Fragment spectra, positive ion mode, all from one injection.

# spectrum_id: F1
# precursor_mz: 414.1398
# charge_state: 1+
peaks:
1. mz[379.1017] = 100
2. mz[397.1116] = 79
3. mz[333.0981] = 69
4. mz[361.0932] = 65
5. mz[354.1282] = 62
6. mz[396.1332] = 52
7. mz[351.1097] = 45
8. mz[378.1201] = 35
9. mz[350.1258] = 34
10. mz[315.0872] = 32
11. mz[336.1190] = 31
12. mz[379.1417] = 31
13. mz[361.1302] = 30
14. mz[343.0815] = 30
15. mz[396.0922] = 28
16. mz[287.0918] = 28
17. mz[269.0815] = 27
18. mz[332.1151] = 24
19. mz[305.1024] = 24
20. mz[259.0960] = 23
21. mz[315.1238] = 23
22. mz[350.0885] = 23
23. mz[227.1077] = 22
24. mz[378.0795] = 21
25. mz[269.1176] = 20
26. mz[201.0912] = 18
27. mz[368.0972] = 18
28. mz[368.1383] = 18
Neutral losses: H2O + NH3 to 379.1017, C2H6O to 368.0972. It comes off at 140 s.

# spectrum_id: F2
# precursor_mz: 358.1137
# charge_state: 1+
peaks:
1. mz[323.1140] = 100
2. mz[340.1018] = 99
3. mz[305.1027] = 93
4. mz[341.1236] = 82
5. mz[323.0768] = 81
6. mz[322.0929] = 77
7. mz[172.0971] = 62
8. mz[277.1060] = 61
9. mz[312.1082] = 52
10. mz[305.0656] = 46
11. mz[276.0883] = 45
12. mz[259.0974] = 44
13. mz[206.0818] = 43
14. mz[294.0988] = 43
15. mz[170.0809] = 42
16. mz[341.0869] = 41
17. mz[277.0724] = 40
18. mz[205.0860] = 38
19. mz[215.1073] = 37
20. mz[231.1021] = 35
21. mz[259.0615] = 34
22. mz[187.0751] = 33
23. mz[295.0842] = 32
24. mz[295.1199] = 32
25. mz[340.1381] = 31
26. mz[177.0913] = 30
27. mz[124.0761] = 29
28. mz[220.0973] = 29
Neutral losses: H2O + NH3 to 323.0768, 2 H2O to 322.0929, CH2O2 to 312.1082, CH2O2 + H2O to 294.0988. Fragment formulas: 323.0768 C15H15O8+, 322.0929 C15H16NO7+. Tentative composition C15H20NO9+. It comes off at 134 s.

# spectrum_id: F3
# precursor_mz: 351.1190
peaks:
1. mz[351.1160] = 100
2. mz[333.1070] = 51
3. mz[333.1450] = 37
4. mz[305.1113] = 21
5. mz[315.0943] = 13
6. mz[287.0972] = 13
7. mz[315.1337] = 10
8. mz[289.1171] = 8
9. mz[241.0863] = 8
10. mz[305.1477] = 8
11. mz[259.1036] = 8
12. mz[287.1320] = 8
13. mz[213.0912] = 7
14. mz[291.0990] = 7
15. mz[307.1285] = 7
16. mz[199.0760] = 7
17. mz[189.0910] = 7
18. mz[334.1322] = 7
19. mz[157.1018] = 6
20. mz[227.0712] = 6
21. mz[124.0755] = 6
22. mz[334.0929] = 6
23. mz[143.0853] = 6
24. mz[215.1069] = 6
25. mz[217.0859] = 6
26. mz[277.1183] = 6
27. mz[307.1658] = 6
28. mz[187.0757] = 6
Neutral losses: NH3 to 334.0929, CO2 to 307.1285, C2H4O2 to 291.0990, C2H2O3 to 277.1183. Low-mass fragments fit 157.1018 C12H13+, 143.0853 C11H11+, 124.0755 C7H10NO+. It comes off at 134 s.

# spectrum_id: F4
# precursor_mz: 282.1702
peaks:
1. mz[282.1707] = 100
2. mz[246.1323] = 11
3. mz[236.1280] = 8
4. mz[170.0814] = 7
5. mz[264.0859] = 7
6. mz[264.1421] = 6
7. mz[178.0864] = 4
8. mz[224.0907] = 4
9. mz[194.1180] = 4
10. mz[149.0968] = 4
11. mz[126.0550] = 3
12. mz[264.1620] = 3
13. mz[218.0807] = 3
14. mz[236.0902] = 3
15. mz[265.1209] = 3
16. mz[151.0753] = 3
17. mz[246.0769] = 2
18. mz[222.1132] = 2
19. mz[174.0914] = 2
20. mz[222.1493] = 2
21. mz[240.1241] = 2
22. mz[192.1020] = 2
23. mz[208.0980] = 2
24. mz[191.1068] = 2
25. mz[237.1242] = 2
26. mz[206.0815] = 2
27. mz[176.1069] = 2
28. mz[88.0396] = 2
Neutral losses: C3H6 to 240.1241, C2H6O to 236.1280, C2H4O2 to 222.1493, C3H9NO2 to 191.1068. Fragments: 236.1280 C13H18NO3+, 170.0814 C8H12NO3+. Likely formula C15H23NO4 ([M+H]+, ion C15H24NO4+). It comes off at 122 s.

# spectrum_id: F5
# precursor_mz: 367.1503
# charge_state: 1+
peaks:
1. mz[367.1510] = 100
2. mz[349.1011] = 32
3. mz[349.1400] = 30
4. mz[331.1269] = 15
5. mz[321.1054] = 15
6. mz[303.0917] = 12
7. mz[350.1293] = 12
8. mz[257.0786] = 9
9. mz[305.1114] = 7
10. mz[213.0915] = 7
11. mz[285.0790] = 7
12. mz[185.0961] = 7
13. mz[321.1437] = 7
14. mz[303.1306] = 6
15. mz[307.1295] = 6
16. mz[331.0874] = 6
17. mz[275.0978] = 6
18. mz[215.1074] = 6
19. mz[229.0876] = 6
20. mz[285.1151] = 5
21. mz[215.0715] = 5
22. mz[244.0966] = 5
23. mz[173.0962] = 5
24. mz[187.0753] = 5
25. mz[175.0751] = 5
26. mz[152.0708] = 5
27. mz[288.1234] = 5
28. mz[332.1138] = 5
Neutral losses: H2O to 349.1400, H2O + NH3 to 332.1138, CH2O2 to 321.1437, C2H4O2 to 307.1295. Tentative composition C17H23N2O7+. Another ion of the same compound would help confirm this. It comes off at 132 s.

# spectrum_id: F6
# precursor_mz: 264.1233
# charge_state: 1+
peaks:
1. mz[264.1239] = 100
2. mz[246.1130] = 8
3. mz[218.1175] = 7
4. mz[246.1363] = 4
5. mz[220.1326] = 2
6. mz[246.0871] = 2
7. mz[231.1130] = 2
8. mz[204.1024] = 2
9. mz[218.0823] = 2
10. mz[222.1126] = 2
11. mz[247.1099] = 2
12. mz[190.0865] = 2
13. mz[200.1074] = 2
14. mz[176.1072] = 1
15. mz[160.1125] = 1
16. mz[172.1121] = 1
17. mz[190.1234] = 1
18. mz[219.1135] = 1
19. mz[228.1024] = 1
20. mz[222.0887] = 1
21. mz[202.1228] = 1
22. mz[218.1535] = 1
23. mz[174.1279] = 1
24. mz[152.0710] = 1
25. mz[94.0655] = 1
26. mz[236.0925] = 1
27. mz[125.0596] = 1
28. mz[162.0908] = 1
Neutral losses: H2O to 246.1130, CO2 to 220.1326, CH2O2 to 218.1175, C2H4O2 to 204.1024. Peaks explained: 246.1130 C14H16NO3+, 220.1326 C13H18NO2+, 218.1175 C13H16NO2+. Likely formula C14H17NO4 ([M+H]+, ion C14H18NO4+). It comes off at 131 s.

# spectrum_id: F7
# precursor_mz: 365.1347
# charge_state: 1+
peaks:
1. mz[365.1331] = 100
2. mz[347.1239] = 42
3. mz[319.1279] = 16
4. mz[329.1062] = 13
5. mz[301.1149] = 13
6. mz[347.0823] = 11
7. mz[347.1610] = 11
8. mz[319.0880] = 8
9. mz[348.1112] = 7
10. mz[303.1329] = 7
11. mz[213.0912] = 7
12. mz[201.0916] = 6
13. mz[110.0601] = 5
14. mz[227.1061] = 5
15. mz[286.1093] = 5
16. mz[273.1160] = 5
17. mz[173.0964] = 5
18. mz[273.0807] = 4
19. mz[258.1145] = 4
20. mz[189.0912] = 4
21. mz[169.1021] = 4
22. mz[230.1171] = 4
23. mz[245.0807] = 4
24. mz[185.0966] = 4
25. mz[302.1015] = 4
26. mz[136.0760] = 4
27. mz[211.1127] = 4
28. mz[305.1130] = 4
Neutral losses: H2O to 347.1239. Ion formula C17H21N2O7+; adduct and structure open. A better scan would help confirm this. It comes off at 135 s.

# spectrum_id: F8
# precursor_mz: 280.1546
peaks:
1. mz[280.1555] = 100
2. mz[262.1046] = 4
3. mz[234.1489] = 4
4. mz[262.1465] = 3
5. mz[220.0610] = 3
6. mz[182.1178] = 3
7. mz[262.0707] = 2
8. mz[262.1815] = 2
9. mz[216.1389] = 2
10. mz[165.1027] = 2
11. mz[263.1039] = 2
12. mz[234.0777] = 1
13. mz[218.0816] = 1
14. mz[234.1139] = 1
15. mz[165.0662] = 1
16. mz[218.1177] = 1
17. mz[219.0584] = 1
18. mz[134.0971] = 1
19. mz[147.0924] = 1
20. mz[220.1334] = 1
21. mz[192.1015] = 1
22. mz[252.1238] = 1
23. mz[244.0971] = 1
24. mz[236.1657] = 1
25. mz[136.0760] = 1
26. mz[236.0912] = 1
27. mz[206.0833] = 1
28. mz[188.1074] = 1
Neutral losses: CH2O2 to 234.1489, C2H6O to 234.1139, CH2O2 + H2O to 216.1389, C6H10O4 to 134.0971. Fragment formulas: 234.1489 C14H20NO2+, 218.0816 C12H12NO3+, 216.1389 C14H18NO+, 182.1178 C10H16NO2+. Tentative composition C15H22NO4+. It comes off at 121 s.

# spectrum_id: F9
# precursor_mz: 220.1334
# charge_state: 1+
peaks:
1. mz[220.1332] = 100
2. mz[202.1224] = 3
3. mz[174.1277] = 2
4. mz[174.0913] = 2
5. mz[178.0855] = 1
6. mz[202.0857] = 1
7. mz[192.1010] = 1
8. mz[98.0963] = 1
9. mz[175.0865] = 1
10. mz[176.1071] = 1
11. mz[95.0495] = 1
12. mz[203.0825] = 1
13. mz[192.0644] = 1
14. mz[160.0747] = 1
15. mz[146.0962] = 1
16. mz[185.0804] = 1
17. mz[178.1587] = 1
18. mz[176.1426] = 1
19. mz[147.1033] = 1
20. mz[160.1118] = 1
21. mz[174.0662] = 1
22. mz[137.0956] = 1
Neutral losses: H2O to 202.1224, C3H6 to 178.0855, CH2O2 to 174.1277, C2H6O to 174.0913. Likely formula C13H17NO2 ([M+H]+, ion C13H18NO2+). A better scan would help confirm this. It comes off at 122 s.

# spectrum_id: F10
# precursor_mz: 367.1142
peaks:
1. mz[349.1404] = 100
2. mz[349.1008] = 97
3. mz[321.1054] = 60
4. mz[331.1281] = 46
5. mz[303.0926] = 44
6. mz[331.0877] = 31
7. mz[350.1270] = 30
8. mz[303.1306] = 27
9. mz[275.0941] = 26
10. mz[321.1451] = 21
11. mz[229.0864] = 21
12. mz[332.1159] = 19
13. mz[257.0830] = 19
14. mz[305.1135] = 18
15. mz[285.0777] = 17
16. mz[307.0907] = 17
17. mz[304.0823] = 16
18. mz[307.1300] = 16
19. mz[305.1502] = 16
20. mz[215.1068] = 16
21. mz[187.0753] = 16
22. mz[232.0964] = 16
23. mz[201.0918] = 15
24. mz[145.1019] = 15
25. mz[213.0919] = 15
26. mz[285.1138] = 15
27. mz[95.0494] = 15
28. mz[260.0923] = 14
Low-mass fragments fit 95.0494 C6H7O+. It comes off at 130 s.

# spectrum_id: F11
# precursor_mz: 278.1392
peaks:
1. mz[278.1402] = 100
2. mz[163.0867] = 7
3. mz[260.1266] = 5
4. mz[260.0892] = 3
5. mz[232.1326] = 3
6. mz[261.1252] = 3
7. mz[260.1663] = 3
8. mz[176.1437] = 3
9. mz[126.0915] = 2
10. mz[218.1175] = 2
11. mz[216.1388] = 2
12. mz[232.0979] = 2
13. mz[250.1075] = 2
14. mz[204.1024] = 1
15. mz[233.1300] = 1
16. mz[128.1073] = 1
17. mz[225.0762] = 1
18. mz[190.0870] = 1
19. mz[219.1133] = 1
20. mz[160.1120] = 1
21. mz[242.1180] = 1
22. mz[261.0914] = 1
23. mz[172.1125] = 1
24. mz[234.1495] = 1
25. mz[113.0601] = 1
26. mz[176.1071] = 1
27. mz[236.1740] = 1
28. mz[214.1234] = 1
Neutral losses: C2H4 to 250.1075, CH2O2 to 232.1326, C2H6O to 232.0979, C2H4O2 to 218.1175. Peaks explained: 232.1326 C14H18NO2+, 176.1437 C12H18N+, 126.0915 C7H12NO+. Likely formula C15H19NO4 ([M+H]+, ion C15H20NO4+). It comes off at 128 s.

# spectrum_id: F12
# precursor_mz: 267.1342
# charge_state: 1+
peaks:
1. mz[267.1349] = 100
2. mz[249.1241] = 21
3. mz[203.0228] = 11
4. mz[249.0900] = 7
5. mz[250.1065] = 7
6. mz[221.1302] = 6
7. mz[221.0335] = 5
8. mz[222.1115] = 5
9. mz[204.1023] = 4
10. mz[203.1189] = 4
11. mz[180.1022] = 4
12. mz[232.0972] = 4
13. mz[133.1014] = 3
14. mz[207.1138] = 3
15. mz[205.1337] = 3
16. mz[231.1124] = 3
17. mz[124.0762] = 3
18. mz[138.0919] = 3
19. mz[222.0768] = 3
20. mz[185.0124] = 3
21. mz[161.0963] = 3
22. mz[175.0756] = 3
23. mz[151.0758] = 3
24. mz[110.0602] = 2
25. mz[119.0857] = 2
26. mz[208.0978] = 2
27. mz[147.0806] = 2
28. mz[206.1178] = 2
Neutral losses: H2O to 249.1241, H2O + NH3 to 232.0972, C2H4O2 to 207.1138, CH2O2 + H2O to 203.1189. Assigned ions: 249.1241 C13H17N2O3+, 204.1023 C12H14NO2+. Tentative composition C13H19N2O4+. It comes off at 140 s.

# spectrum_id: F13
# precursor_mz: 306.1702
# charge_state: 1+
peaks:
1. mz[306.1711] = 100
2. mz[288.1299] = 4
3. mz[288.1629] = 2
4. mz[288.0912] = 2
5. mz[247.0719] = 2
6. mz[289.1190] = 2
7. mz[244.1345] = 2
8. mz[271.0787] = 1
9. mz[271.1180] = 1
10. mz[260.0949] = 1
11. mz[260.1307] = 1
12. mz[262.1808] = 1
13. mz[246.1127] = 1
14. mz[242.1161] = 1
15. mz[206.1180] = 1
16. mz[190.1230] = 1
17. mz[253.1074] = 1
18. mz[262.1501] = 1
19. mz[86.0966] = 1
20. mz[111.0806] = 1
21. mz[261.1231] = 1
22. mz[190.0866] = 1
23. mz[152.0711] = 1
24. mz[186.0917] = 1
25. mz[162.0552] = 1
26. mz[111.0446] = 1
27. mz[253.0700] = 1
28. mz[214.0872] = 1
Neutral losses: CO2 to 262.1808. Main product ions: 262.1808 C16H24NO2+, 246.1127 C14H16NO3+, 206.1180 C12H16NO2+, 190.1230 C12H16NO+, 111.0806 C7H11O+, 86.0966 C5H12N+. Tentative composition C17H24NO4+. It comes off at 126 s.

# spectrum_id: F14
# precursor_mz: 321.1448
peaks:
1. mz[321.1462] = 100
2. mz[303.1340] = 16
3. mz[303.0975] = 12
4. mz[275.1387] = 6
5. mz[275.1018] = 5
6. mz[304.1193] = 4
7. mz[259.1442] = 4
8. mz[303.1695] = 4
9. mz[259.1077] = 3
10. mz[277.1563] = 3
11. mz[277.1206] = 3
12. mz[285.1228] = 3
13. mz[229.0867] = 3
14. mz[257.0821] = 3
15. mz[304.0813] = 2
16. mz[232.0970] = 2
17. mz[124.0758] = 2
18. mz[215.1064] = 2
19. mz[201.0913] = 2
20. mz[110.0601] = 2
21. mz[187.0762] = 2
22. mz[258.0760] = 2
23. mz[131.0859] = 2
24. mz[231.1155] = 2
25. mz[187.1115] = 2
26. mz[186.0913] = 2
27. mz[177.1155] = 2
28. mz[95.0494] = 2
Neutral losses: NH3 to 304.1193, H2O to 303.1340, CH2O2 to 275.1387, C2H6O to 275.1018. Ion formula C16H21N2O5+; adduct and structure open. A better scan would help confirm this. It comes off at 137 s.

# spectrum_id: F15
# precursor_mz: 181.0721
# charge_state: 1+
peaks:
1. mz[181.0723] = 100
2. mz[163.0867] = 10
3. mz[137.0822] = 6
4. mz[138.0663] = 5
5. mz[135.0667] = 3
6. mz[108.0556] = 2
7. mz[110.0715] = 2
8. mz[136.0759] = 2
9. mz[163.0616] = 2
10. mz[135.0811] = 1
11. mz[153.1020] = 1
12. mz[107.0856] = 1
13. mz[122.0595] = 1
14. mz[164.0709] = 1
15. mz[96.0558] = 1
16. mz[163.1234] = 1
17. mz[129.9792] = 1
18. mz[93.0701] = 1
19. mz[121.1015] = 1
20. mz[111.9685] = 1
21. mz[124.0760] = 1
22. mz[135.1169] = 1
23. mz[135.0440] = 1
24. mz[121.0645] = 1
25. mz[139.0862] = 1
Neutral losses: H2O to 163.0616, HNCO to 138.0663, CO2 to 137.0822, CH2O2 to 135.0667. Peaks explained: 163.0616 C7H7N4O+, 138.0663 C6H8N3O+, 137.0822 C6H9N4+, 135.0667 C6H7N4+, 110.0715 C5H8N3+, 108.0556 C5H6N3+. Likely formula C7H8N4O2 ([M+H]+, ion C7H9N4O2+). It comes off at 125 s.
Candidates for C7H8N4O2 [M+H]+, with the chance of each: Theobromine, Cn1cnc2c1c(=O)[nH]c(=O)n2C (0.13) | not listed (0.87)

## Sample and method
Source given for the study: environmental samples
Acquired on: Q Exactive
Extract: solid phase extraction (PPL), methanol
Method: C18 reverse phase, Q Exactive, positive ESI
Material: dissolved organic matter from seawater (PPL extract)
Title: Lab ETNP 2017 and 2018
Accession: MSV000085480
